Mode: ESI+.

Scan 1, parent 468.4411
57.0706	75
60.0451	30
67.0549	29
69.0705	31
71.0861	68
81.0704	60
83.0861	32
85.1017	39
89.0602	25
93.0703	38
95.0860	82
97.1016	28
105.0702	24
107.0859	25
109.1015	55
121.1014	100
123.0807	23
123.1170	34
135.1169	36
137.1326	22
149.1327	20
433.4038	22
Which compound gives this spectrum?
Ion formula probably C29H58NO3+. (p = 0.58). It comes off at 11.7 min.
Peaks:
57.0706 = C4H9+
67.0549 = C5H7+
69.0705 = C5H9+
71.0861 = C5H11+
81.0704 = C6H9+
83.0861 = C6H11+
85.1017 = C6H13+
93.0703 = C7H9+
95.0860 = C7H11+
97.1016 = C7H13+
105.0702 = C8H9+
107.0859 = C8H11+
109.1015 = C8H13+
123.0807 = C8H11O+
137.1326 = C10H17+
433.4038 = C29H53O2+ loss of H2O + NH3

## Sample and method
Source given for the study: environmental samples
MS platform: Q Exactive HF
Preparation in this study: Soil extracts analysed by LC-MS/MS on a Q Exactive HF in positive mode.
Run details: material: forest soil; method: positive mode LC-MS/MS, Q Exactive HF; setting: forest
Study: Tuebingen Forest Soil Meta-Metabolome
Keywords: Soil, Meta-Metabolome
